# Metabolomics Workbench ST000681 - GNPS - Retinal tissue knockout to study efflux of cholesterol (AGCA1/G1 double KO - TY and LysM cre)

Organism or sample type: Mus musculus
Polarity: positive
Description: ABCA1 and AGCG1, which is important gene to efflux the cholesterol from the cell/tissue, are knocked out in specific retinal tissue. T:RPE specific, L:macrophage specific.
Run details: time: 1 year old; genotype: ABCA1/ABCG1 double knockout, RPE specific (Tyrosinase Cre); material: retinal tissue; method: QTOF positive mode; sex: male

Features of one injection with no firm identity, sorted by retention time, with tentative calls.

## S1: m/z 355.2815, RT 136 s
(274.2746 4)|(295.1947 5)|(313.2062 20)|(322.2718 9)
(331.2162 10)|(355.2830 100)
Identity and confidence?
The ion is C19H40NaO4+. Another ion of the same compound would help confirm this.

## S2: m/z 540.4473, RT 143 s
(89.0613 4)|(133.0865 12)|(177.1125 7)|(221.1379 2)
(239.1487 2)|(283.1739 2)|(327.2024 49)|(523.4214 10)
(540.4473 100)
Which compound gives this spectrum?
Likely formula C28H58O8 ([M+NH4]+, ion C28H62NO8+).
Fragment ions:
  283.1739 = C12H27O7+
  327.2024 = C14H31O8+
  523.4214 = C28H59O8+ (loss of NH3)
  540.4473 = C28H62NO8+ (precursor)
Ranked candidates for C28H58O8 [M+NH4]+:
  CCCCCCCCCCCCCCOCCOCCOCCOCCOCCOCCOCCO, p=26%
  CCCCCCCCCCCCC(C)OCCOCCOCCOCCOCCOCCOCCO (in silico), p=6%
  something else, p=68%

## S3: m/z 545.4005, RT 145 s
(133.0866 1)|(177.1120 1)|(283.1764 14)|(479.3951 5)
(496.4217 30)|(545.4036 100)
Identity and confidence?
Best ion formula, uncertain: C28H58NaO8+. Another ion of the same compound would help confirm this.

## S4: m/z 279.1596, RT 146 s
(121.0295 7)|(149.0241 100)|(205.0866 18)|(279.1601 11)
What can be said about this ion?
[M+H]+ of C16H22O4; a weak lead is Dibutyl phthalate, CCCCOC(=O)c1ccccc1C(=O)OCCCC or something close to it. Likely class: Benzene and substituted derivatives.
Fragment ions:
  121.0295 = C7H5O2+ (loss of C9H18O2)
  149.0241 = C8H5O3+ (loss of C8H18O)
  205.0866 = C12H13O3+ (loss of C4H10O)
  279.1601 = C16H23O4+ (precursor)
Ranked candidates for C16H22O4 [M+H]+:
  Dibutyl phthalate, CCCCOC(=O)c1ccccc1C(=O)OCCCC, p=34%
  Octyl hydrogen phthalate, CCCCCCCCOC(=O)c1ccccc1C(=O)O, p=9%
  Butyl isobutyl phthalate, CCCCOC(=O)c1ccccc1C(=O)OCC(C)C, p=8%
  Diisobutyl phthalate, CC(C)COC(=O)c1ccccc1C(=O)OCC(C)C, p=6%
  something else, p=43%

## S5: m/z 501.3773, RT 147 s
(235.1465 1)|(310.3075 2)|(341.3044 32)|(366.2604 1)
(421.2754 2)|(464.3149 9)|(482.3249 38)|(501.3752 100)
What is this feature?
Best ion formula, uncertain: C26H54NaO7+. A better scan would help confirm this.

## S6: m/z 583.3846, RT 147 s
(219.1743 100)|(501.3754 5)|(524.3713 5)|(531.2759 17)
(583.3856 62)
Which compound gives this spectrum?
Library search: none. Tentative formulas, best first: C33H51N4O5+, score 0.12.

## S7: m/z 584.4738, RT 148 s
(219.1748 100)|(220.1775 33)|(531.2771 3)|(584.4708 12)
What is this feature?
[M+NH4]+ of C30H62O9; a weak lead is CCCCCCCCCCCCCCOCCOCCOCCOCCOCCOCCOCCOCCO or something close to it. A better scan would help confirm this.
Fragment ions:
  219.1748 = C15H23O+
  584.4708 = C30H66NO9+ (precursor)
Ranked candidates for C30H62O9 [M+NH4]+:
  CCCCCCCCCCCCCCOCCOCCOCCOCCOCCOCCOCCOCCO, p=68%
  something else, p=32%

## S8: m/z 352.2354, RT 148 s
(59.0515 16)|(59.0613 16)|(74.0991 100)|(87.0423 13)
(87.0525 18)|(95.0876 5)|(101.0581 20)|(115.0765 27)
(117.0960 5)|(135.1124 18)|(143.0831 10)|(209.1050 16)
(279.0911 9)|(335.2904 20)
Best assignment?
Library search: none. No confident formula. Low-mass fragments fit 135.1124 C5H15N2O2+, 59.0613 C2H7N2+.

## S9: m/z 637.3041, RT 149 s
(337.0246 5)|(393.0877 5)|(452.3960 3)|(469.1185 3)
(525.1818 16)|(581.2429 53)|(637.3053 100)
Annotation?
Best ion formula, uncertain: C33H51O8P2+. Another ion of the same compound would help confirm this.
Fragment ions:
  393.0877 = C15H23O8P2+
  469.1185 = C21H27O8P2+ (loss of C12H24)
  525.1818 = C25H35O8P2+ (loss of C8H16)
  581.2429 = C29H43O8P2+ (loss of C4H8)
  637.3053 = C33H51O8P2+ (precursor)

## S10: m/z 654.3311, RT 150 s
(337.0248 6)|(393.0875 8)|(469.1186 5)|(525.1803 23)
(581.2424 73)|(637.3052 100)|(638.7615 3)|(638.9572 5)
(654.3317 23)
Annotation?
[M+NH4]+ of C33H50O8P2; best candidate, uncertain: CC(C)(C)c1ccc(OP2(=O)OCC3(CO2)COP(=O)(Oc2ccc(C(C)(C)C)cc2C(C)(C)C)OC3)c(C(C)(C)C)c1.
Fragment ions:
  393.0875 = C15H23O8P2+
  469.1186 = C21H27O8P2+ (loss of C12H27N)
  525.1803 = C25H35O8P2+ (loss of C8H19N)
  581.2424 = C29H43O8P2+ (loss of C4H11N)
  637.3052 = C33H51O8P2+ (loss of NH3)
  654.3317 = C33H54NO8P2+ (precursor)
Ranked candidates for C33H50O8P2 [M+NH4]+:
  CC(C)(C)c1ccc(OP2(=O)OCC3(CO2)COP(=O)(Oc2ccc(C(C)(C)C)cc2C(C)(C)C)OC3)c(C(C)(C)C)c1, p=63%
  something else, p=37%

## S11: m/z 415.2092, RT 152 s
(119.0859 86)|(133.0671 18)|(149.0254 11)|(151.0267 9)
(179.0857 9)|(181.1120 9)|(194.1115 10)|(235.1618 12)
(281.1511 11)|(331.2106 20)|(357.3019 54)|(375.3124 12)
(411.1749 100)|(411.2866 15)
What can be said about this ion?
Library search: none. No confident formula. Low-mass fragments fit 119.0859 C9H11+.

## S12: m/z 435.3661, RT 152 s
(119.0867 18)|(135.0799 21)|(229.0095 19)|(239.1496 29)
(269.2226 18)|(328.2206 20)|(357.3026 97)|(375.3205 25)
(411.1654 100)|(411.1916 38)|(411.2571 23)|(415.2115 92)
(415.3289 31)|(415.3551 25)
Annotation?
Best ion formula, uncertain: C24H51O6+. Another ion of the same compound would help confirm this. Much of the strong signal is not assigned to this ion.

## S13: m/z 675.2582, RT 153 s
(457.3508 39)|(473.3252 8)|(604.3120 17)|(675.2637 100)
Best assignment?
Best ion formula, uncertain: C33H50KO8P2+. Another ion of the same compound would help confirm this.

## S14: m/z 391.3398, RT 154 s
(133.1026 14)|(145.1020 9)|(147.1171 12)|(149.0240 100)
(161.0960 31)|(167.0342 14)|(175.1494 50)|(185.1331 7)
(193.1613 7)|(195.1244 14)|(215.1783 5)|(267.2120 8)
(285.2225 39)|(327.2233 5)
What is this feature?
Best ion formula, uncertain: C22H47O5+. Another ion of the same compound would help confirm this.

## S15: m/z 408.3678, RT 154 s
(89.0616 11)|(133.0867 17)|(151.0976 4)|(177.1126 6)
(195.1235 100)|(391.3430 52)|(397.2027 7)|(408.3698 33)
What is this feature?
[M+NH4]+ of C22H46O5; a weak lead is 2-[2-[2-(2-tetradecoxyethoxy)ethoxy]ethoxy]ethanol, CCCCCCCCCCCCCCOCCOCCOCCOCCO or something close to it. Likely class: Organooxygen compounds.
Fragment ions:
  195.1235 = C8H19O5+
  391.3430 = C22H47O5+ (loss of NH3)
  408.3698 = C22H50NO5+ (precursor)
Ranked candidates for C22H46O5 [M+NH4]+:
  2-[2-[2-(2-tetradecoxyethoxy)ethoxy]ethoxy]ethanol, CCCCCCCCCCCCCCOCCOCCOCCOCCO, p=51%
  something else, p=49%

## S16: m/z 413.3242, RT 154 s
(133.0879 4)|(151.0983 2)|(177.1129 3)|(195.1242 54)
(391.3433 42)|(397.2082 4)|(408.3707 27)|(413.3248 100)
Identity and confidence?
The ion is C22H46NaO5+. Another ion of the same compound would help confirm this.

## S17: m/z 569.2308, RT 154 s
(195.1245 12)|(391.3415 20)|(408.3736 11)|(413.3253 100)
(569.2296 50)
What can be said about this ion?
Best ion formula, uncertain: C33H38KO6+. Another ion of the same compound would help confirm this. Much of the strong signal is not assigned to this ion.

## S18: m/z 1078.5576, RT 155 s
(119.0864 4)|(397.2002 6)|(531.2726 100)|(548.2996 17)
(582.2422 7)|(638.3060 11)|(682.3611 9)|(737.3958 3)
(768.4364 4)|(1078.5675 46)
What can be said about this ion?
Best ion formula, uncertain: C66H80NO12+. Another ion of the same compound would help confirm this. Much of the strong signal is not assigned to this ion.

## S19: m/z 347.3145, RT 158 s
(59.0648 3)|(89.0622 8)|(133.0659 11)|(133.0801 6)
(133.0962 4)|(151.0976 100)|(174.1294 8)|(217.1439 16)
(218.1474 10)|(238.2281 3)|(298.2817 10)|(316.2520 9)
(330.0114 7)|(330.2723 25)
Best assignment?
[M+H]+ of C20H42O4; a weak lead is 2-[2-(2-tetradecoxyethoxy)ethoxy]ethanol, CCCCCCCCCCCCCCOCCOCCOCCO or something close to it.
Fragment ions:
  151.0976 = C6H15O4+ (loss of C14H28)
Ranked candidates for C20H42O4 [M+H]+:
  2-[2-(2-tetradecoxyethoxy)ethoxy]ethanol, CCCCCCCCCCCCCCOCCOCCOCCO, p=55%
  something else, p=45%

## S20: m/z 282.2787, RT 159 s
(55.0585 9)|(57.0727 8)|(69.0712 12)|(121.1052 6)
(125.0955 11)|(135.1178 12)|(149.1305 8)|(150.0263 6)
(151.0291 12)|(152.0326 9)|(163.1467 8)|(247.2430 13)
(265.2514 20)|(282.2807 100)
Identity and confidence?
Likely formula C18H35NO ([M+H]+, ion C18H36NO+).

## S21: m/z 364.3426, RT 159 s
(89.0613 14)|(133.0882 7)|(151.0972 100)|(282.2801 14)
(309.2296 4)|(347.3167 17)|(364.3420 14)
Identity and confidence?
[M+NH4]+ of C20H42O4; a weak lead is 2-[2-(2-tetradecoxyethoxy)ethoxy]ethanol, CCCCCCCCCCCCCCOCCOCCOCCO or something close to it. Likely class: Organooxygen compounds.
Fragment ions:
  151.0972 = C6H15O4+
  282.2801 = C18H36NO+ (loss of C2H10O3)
  347.3167 = C20H43O4+ (loss of NH3)
  364.3420 = C20H46NO4+ (precursor)
Ranked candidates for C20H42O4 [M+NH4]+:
  2-[2-(2-tetradecoxyethoxy)ethoxy]ethanol, CCCCCCCCCCCCCCOCCOCCOCCO, p=57%
  something else, p=43%

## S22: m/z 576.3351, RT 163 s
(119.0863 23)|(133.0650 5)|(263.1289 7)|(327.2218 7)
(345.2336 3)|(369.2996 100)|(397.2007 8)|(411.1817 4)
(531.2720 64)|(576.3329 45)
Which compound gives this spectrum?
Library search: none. Tentative formulas, best first: C35H46NO6+, score 0.10. Low-mass fragments fit 119.0863 C9H11+.

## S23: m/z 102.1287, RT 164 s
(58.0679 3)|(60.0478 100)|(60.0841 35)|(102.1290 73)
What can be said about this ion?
Best ion formula, uncertain: C6H16N+. Much of the strong signal is not assigned to this ion.

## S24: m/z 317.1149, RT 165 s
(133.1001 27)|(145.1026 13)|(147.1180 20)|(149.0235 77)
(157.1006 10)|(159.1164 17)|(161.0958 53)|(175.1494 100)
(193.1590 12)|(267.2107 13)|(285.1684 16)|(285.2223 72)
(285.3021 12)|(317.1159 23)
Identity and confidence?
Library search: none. No confident formula. Low-mass fragments fit 147.1180 C11H15+, 145.1026 C11H13+.

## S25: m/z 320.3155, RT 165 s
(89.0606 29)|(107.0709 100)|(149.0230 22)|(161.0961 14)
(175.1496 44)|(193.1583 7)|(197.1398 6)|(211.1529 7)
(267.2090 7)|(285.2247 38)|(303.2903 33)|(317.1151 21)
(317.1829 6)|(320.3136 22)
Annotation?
Likely formula C18H38O3 ([M+NH4]+, ion C18H42NO3+). A better scan would help confirm this.
Fragment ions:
  107.0709 = C4H11O3+
  303.2903 = C18H39O3+ (loss of NH3)
  320.3136 = C18H42NO3+ (precursor)
Ranked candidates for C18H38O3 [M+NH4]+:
  2-(2-tetradecoxyethoxy)ethanol, CCCCCCCCCCCCCCOCCOCCO, p=49%
  something else, p=51%

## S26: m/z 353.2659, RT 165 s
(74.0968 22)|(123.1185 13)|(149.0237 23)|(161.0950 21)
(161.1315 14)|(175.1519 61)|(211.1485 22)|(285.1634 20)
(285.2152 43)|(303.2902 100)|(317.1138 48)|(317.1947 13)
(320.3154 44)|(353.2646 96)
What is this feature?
The ion is C19H38NaO4+. Another ion of the same compound would help confirm this. Much of the strong signal is not assigned to this ion.

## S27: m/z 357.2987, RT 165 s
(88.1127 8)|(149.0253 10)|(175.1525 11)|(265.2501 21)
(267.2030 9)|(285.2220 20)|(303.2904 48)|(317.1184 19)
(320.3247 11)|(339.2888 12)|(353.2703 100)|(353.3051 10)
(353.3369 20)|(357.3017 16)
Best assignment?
The ion is C21H41O4+. A better scan would help confirm this. Much of the strong signal is not assigned to this ion.

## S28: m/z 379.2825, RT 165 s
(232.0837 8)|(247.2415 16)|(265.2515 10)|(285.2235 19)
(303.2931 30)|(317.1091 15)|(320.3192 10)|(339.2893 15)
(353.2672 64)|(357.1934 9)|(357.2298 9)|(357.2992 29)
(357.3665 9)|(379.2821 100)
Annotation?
Best ion formula, uncertain: C21H40NaO4+. Another ion of the same compound would help confirm this.

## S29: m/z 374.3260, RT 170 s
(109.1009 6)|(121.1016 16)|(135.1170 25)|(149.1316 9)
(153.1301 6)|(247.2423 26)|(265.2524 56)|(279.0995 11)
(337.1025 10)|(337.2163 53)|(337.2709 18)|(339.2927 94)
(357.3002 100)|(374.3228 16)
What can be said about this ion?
Probably MG 18:1, C21H40O4, as [M+NH4]+.
Fragment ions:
  109.1009 = C8H13+
  121.1016 = C9H13+
  135.1170 = C10H15+
  149.1316 = C11H17+
  247.2423 = C18H31+ (loss of C3H13NO4)
  265.2524 = C18H33O+ (loss of C3H11NO3)
  339.2927 = C21H39O3+ (loss of H2O + NH3)
  357.3002 = C21H41O4+ (loss of NH3)
